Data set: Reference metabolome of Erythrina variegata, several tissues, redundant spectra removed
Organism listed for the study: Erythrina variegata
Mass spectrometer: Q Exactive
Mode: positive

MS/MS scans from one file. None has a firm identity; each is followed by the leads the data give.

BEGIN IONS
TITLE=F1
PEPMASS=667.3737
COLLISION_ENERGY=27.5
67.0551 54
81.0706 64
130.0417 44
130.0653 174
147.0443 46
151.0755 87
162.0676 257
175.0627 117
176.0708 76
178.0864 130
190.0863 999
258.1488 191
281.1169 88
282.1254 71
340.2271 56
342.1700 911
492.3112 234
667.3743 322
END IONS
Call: Fragments with one fitting formula: 130.0653 C9H8N+, 81.0706 C6H9+. Commonly read as 130.0653 (indole methylene), though other structures fit. Tentative formulas, best first: C41H51N2O6+ (97% of fragment height). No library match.

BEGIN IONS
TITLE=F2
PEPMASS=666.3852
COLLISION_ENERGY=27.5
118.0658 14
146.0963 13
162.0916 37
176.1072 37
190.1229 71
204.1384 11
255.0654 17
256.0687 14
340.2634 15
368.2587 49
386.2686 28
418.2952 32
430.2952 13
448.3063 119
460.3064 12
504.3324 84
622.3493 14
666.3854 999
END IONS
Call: Losses from the precursor: C6H10O5 to 504.3324. Tentative formulas, best first: C35H56NO11+ (93% of fragment height). If C35H56NO11+: main product ions: 504.3324 C29H46NO6+, 460.3064 C27H42NO5+, 448.3063 C26H42NO5+, 430.2952 C26H40NO4+, 418.2952 C25H40NO4+, 386.2686 C24H36NO3+, 368.2587 C24H34NO2+, 340.2634 C23H34NO+, 255.0654 C15H11O4+, 204.1384 C13H18NO+, 190.1229 C12H16NO+, 176.1072 C11H14NO+, 162.0916 C10H12NO+. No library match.

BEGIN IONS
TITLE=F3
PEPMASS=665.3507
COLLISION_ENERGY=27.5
57.0344 15 C3H5O+
61.0293 45 C2H5O2+
67.0550 43 C5H7+
69.0344 18 C4H5O+
73.0292 23 C3H5O2+
79.0549 25 C6H7+
81.0706 49 C6H9+
85.0290 48 C4H5O2+
91.0396 35 C3H7O3+
91.0548 18 C7H7+
93.0705 35 C7H9+
97.0290 40 C5H5O2+
107.0860 20 C8H11+
235.1309 18 C12H20NaO3+
243.0847 16 C9H16NaO6+
271.0602 28 C15H11O5+
453.2095 168 C21H34NaO9+
665.3506 999 C33H54NaO12+ (precursor)
END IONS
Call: Likely formula C33H54O12 ([M+Na]+, ion C33H54NaO12+). Confidence 0.77.

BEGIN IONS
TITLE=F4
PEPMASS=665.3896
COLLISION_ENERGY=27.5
55.0551 262 C4H7+
67.0551 999 C5H7+
69.0343 253 C4H5O+
79.0549 400 C6H7+
81.0342 405 C5H5O+
81.0706 485 C6H9+
91.0548 386 C7H7+
93.0704 340 C7H9+
95.0861 264 C7H11+
105.0703 316 C8H9+
107.0860 308 C8H11+
109.1016 600 C8H13+
119.0859 276 C9H11+
229.1435 285 C12H21O4+
275.2008 500 C18H27O2+
349.2373 278 C21H33O4+
503.3366 427 C30H47O6+
665.3882 254 C36H57O11+ (precursor)
END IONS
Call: Best ion formula, uncertain: C36H57O11+. Confidence 0.81.

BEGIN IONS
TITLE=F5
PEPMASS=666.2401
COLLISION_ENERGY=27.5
85.0291 120 C4H5O2+
105.0703 117 C8H9+
137.0598 381 C8H9O2+
161.0599 534 C10H9O2+
199.0753 96 C13H11O2+
203.0855 141 C16H11+
231.0806 247 C17H11O+
248.0829 128 C17H12O2+•
259.0755 232 C18H11O2+
260.0833 162 C18H12O2+•
263.1064 118 C18H15O2+
276.0781 127 C18H12O3+•
291.1015 743 C19H15O3+
309.1120 175 C19H17O4+
323.1279 999 C20H19O4+
341.1385 174 C20H21O5+
524.2017 101
525.2063 319 C21H35NO14+•
END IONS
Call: Best ion formula, uncertain: C31H40NO15+. Confidence 0.82.

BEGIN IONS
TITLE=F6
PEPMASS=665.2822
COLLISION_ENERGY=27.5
59.0500 46 C3H7O+
249.1024 116 C16H13N2O+
251.1180 84 C16H15N2O+
255.0654 450 C15H11O4+
263.1180 68 C17H15N2O+
265.1350 41
271.0603 86 C15H11O5+
309.1230 50 C18H17N2O3+
369.1446 49 C20H21N2O5+
400.1664 79 C24H22N3O3+
446.1712 161 C25H24N3O5+
464.1823 106 C25H26N3O6+
506.1921 62 C27H28N3O7+
524.2031 999 C27H30N3O8+
587.2505 99 C32H35N4O7+ loss of C2H6O3
605.2622 58 C32H37N4O8+ loss of C2H4O2
633.2557 116 C33H37N4O9+ loss of CH4O
665.2811 175 C34H41N4O10+ (precursor)
END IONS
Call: Likely formula C34H40N4O10 ([M+H]+, ion C34H41N4O10+). Confidence 0.73.

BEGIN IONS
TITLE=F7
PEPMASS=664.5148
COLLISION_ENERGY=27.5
55.0551 347 C4H7+
67.0551 917 C5H7+
69.0707 470 C5H9+
79.0550 561 C6H7+
81.0706 999 C6H9+
91.0548 480 C7H7+
93.0704 580 C7H9+
95.0861 701 C7H11+
105.0703 470 C8H9+
107.0860 379 C8H11+
109.1016 299 C8H13+
119.0859 333 C9H11+
145.1011 231 C11H13+
227.1279 262 C12H19O4+
275.2006 294 C18H27O2+
337.2743 719 C21H37O3+
349.2375 251 C21H33O4+
611.4678 314 C39H63O5+ loss of 2 H2O + NH3
END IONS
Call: Best ion formula, uncertain: C39H70NO7+.

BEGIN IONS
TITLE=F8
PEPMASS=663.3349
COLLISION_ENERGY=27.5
85.0291 6 C4H5O2+
149.0243 6 C8H5O3+
243.0841 10 C9H16NaO6+
413.1779 8 C18H30NaO9+
445.2556 27 C24H38NaO6+
491.2259 7 C24H36NaO9+
501.2828 27 C27H42NaO7+
561.2208 9
619.3644 12
621.2401 12
635.3396 7 C32H52NaO11+ loss of CO
663.3356 999 C33H52NaO12+ (precursor)
END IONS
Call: Best ion formula, uncertain: C33H52NaO12+. Confidence 0.68.

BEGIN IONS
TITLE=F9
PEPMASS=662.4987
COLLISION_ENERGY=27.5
55.0551 274 C4H7+
67.0551 999 C5H7+
69.0706 361 C5H9+
79.0550 813 C6H7+
81.0706 987 C6H9+
87.0447 620 C4H7O2+
91.0547 549 C7H7+
93.0705 779 C7H9+
95.0861 539 C7H11+
105.0703 450 C8H9+
107.0858 480 C8H11+
119.0858 272 C9H11+
121.1014 247 C9H13+
131.0858 268 C10H11+
135.1170 248 C10H15+
335.2578 683 C21H35O3+
349.2376 206 C21H33O4+
529.3897 579 C33H53O5+
END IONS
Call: Best ion formula, uncertain: C39H68NO7+. Confidence 0.59.

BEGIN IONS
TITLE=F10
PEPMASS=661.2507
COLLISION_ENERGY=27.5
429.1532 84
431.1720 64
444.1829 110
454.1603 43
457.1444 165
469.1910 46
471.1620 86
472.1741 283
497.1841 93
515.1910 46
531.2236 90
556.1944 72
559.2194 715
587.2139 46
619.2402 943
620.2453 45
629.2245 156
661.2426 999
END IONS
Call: Losses from the precursor: CH4O to 629.2245, C2H2O to 619.2402. Tentative formulas, best first: C34H37N4O10+ (93% of fragment height). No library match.

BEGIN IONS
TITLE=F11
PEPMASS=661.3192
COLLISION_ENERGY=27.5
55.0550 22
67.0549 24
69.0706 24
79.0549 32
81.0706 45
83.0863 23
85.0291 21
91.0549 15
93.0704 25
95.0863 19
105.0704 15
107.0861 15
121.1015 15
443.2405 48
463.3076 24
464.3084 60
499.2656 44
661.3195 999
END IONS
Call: Losses from the precursor: C6H10O5 to 499.2656. Fragments with one fitting formula: 121.1015 C9H13+, 107.0861 C8H11+, 105.0704 C8H9+, 93.0704 C7H9+, 91.0549 C7H7+, 85.0291 C4H5O2+, 83.0863 C6H11+, 81.0706 C6H9+, 79.0549 C6H7+, 69.0706 C5H9+, 67.0549 C5H7+. Commonly read as 91.0549 (benzyl or tropylium), though other structures fit. Formula: undetermined. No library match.

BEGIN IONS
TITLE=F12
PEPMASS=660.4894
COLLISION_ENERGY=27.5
57.0708 443 C4H9+
59.0501 170 C3H7O+
71.0864 779 C5H11+
73.0657 43 C4H9O+
85.1019 430 C6H13+
87.0448 135 C4H7O2+
89.0604 999 C4H9O2+
103.0759 63 C5H11O2+
127.1482 43 C9H19+
131.0707 53 C6H11O3+
133.0861 752 C6H13O3+
175.0967 66 C8H15O4+
177.1123 337 C8H17O4+
185.1903 67 C12H25O+
221.1384 79 C10H21O5+
229.2161 59 C14H29O2+
459.2798 114 C20H43O11+
660.4891 69 C32H70NO12+ (precursor)
END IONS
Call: Tentatively CCCCCCCCCCOCCOCCOCCOCCOCCOCCOCCOCCOCCOCCOCCO or a related isomer (C32H66O12, [M+NH4]+). Class: Organooxygen compounds. Confidence 0.59.
Candidates for C32H66O12 [M+NH4]+, with the chance of each: 0.59 CCCCCCCCCCOCCOCCOCCOCCOCCOCCOCCOCCOCCOCCOCCO | 0.41 not listed

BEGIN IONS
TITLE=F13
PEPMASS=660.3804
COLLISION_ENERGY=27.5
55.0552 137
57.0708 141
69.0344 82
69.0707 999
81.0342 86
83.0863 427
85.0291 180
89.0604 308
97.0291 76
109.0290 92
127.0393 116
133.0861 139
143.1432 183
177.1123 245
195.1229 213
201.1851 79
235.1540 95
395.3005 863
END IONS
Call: Fragments with one fitting formula: 143.1432 C9H19O+, 133.0861 C6H13O3+, 127.0393 C6H7O3+, 109.0290 C6H5O2+, 97.0291 C5H5O2+, 89.0604 C4H9O2+, 85.0291 C4H5O2+, 83.0863 C6H11+, 81.0342 C5H5O+. Commonly read as 89.0604 (polyethylene glycol unit), though other structures fit. Formula: undetermined. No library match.

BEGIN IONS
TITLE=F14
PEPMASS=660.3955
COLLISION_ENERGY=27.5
55.0552 58 C4H7+
67.0551 247 C5H7+
69.0708 88 C5H9+
79.0550 136 C6H7+
81.0707 314 C6H9+
83.0863 79 C6H11+
91.0549 96 C7H7+
93.0706 226 C7H9+
95.0862 88 C7H11+
107.0860 126 C8H11+
121.1015 74 C9H13+
131.0858 63 C10H11+
133.1015 64 C10H13+
149.1328 114 C11H17+
195.1382 66 C12H19O2+
269.1750 255 C15H25O4+
445.2955 132
463.3059 999 C27H43O6+
END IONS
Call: Likely formula C33H54O12 ([M+NH4]+, ion C33H58NO12+). Confidence 0.81.

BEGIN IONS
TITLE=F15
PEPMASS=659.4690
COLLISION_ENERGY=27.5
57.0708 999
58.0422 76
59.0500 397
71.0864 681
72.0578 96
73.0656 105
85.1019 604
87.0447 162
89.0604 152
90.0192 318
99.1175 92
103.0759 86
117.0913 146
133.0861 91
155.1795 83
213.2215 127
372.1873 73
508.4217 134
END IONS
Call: Fragments with one fitting formula: 155.1795 C11H23+, 133.0861 C6H13O3+, 117.0913 C6H13O2+, 103.0759 C5H11O2+, 99.1175 C7H15+, 89.0604 C4H9O2+, 87.0447 C4H7O2+, 85.1019 C6H13+. Commonly read as 89.0604 (polyethylene glycol unit), though other structures fit. Formula: undetermined. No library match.

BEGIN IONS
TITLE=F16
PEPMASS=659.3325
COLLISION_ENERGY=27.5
209.0972 51 C15H13O+
221.0965 35
222.1063 32
236.1069 87 C16H14NO+
238.0994 67
240.1152 47
249.1148 113 C17H15NO+•
250.0976 37
253.1228 43 C17H17O2+
264.1020 88 C17H14NO2+
265.1112 35
266.1174 87 C17H16NO2+
267.1217 50
280.1330 50 C18H18NO2+
282.1491 53 C18H20NO2+
298.1437 71 C18H20NO3+
299.1471 37
330.1699 999 C19H24NO4+
END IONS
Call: Best ion formula, uncertain: C38H47N2O8+. Confidence 0.61.

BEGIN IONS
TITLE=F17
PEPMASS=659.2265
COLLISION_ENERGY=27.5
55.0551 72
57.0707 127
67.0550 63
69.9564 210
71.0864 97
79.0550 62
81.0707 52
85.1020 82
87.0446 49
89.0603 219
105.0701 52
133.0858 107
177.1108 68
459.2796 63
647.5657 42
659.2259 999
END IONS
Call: Fragments with one fitting formula: 133.0858 C6H13O3+, 105.0701 C8H9+, 89.0603 C4H9O2+, 87.0446 C4H7O2+. Commonly read as 133.0858 (polyethylene glycol unit), 89.0603 (polyethylene glycol unit), though other structures fit. Formula: undetermined. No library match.

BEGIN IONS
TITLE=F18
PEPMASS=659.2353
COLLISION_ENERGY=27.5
67.0550 62 C5H7+
79.0550 64 C6H7+
81.0706 59 C6H9+
91.0549 58 C7H7+
437.1641 73 C31H21N2O+
451.1761 55
465.1548 55
493.1922 84 C22H29N4O9+
508.1748 79
512.1684 62
521.1833 108
522.1595 62
553.2086 145
581.2035 536 C32H29N4O7+ loss of C2H6O3
599.2106 137
613.2275 153
641.2249 999 C34H33N4O9+ loss of H2O
659.2330 267 C34H35N4O10+ (precursor)
END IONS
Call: Likely Cc1c(CCC(=O)O)c2cc3[nH]c(cc4nc(cc5nc(cc1[nH]2)C(=O)C5(C)CC(=O)O)C(=O)C4(C)CC(=O)O)c(C)c3CCC(=O)O (C34H34N4O10, [M+H]+). Class: Tetrapyrroles and derivatives. Confidence 0.72.
Candidates for C34H34N4O10 [M+H]+, with the chance of each: 0.72 Cc1c(CCC(=O)O)c2cc3[nH]c(cc4nc(cc5nc(cc1[nH]2)C(=O)C5(C)CC(=O)O)C(=O)C4(C)CC(=O)O)c(C)c3CCC(=O)O | 0.28 not listed

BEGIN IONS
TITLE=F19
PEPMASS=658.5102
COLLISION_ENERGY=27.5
57.0708 999 C4H9+
59.0500 216 C3H7O+
71.0863 683 C5H11+
85.1019 619 C6H13+
87.0446 63 C4H7O2+
89.0604 611 C4H9O2+
99.1174 133 C7H15+
113.1328 48 C8H17+
117.0911 41 C6H13O2+
133.0861 481 C6H13O3+
155.1794 93 C11H23+
177.1123 205 C8H17O4+
213.2213 216 C14H29O+
221.1389 38
271.2635 94 C17H35O2+
371.2280 169 C16H35O9+
411.2592 34
658.5104 59 C33H72NO11+ (precursor)
END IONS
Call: Tentatively C13-Alcohol-10-ethoxylate, CCCCCCCCCCCCCOCCOCCOCCOCCOCCOCCOCCOCCOCCOCCO or a related isomer (C33H68O11, [M+NH4]+). Class: Organooxygen compounds. Confidence 0.52.
Candidates for C33H68O11 [M+NH4]+, with the chance of each: 0.38 C13-Alcohol-10-ethoxylate, CCCCCCCCCCCCCOCCOCCOCCOCCOCCOCCOCCOCCOCCOCCO | 0.04 CC(C)CCCCCCCCCCOCCOCCOCCOCCOCCOCCOCCOCCOCCOCCO | 0.58 not listed

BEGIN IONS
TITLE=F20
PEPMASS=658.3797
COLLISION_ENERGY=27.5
67.0551 238 C5H7+
69.0708 131 C5H9+
79.0551 185 C6H7+
81.0706 227 C6H9+
83.0863 148 C6H11+
91.0547 232 C7H7+
93.0704 163 C7H9+
95.0862 184 C7H11+
105.0703 203 C8H9+
117.0703 140 C9H9+
119.0858 131 C9H11+
129.0701 171 C10H9+
131.0858 239 C10H11+
143.0857 203 C11H11+
155.0856 138 C12H11+
351.2308 172
443.2796 999
461.2899 952 C27H41O6+
END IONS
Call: Best ion formula, uncertain: C33H56NO12+. Confidence 0.71.

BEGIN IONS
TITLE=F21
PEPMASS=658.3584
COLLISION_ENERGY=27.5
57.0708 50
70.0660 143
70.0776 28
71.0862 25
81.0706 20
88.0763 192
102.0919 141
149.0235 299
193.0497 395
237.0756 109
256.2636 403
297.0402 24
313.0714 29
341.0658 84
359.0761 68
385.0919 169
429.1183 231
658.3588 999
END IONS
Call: Fragments with one fitting formula: 102.0919 C5H12NO+, 88.0763 C4H10NO+, 71.0862 C5H11+. Tentative formulas, best first: C36H52NO10+ (90% of fragment height). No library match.

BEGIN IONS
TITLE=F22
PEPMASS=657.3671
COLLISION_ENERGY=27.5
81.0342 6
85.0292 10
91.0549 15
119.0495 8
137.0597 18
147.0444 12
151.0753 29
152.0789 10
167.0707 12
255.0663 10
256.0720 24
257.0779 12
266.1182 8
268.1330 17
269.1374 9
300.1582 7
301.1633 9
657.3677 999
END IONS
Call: Fragments with one fitting formula: 167.0707 C9H11O3+, 91.0549 C7H7+, 85.0292 C4H5O2+, 81.0342 C5H5O+. Commonly read as 91.0549 (benzyl or tropylium), though other structures fit. Formula: undetermined. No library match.

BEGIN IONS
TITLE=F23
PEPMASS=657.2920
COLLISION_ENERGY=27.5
57.0708 396 C4H9+
59.0500 241 C3H7O+
71.0864 393 C5H11+
85.1019 337 C6H13+
199.2059 85 C13H27O+
257.2474 125
423.2189 167
495.2383 118
508.2457 157 C28H34N3O6+
509.2563 121 C31H33N4O3+
510.2636 96 C33H36NO4+
511.2716 126
537.2509 155
581.2761 155 C34H37N4O5+ loss of C2H4O3
597.2712 417 C34H37N4O6+ loss of C2H4O2
613.3021 617 C35H41N4O6+ loss of CO2
625.2659 999 C35H37N4O7+ loss of CH4O
657.2972 92 C36H41N4O8+ (precursor)
END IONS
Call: Likely formula C36H40N4O8 ([M+H]+, ion C36H41N4O8+). Class: Tetrapyrroles and derivatives. Confidence 0.87.

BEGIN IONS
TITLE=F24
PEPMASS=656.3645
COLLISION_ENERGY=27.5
55.0552 185 C4H7+
67.0550 127 C5H7+
79.0550 139 C6H7+
81.0705 119 C6H9+
83.0863 130 C6H11+
91.0549 146 C7H7+
97.1017 197 C7H13+
105.0703 138 C8H9+
107.0859 106 C8H11+
117.0701 216 C9H9+
125.0964 177 C8H13O+
131.0856 140 C10H11+
197.1327 86 C15H17+
215.1433 204 C15H19O+
227.1274 139 C12H19O4+
441.2642 471
459.2744 999 C27H39O6+
477.2838 113 C27H41O7+
END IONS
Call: Likely formula C33H50O12 ([M+NH4]+, ion C33H54NO12+). Confidence 0.81.

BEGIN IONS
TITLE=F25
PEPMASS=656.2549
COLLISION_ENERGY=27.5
167.0704 218 C9H11O3+
207.0809 93 C15H11O+
234.0680 74
235.0756 226 C16H11O2+
262.0626 288 C17H10O3+•
263.0704 248 C17H11O3+
280.0723 73
281.0809 159 C17H13O4+
308.0653 135
309.0737 125
313.1069 138 C18H17O5+
323.0913 350 C19H15O5+
326.0777 86
340.1179 140 C19H18NO5+
341.1019 446 C19H17O6+
358.1285 999 C19H20NO6+
520.1815 184 C25H30NO11+
656.2551 876 C30H42NO15+ (precursor)
END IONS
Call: Best ion formula, uncertain: C30H42NO15+. Confidence 0.57.
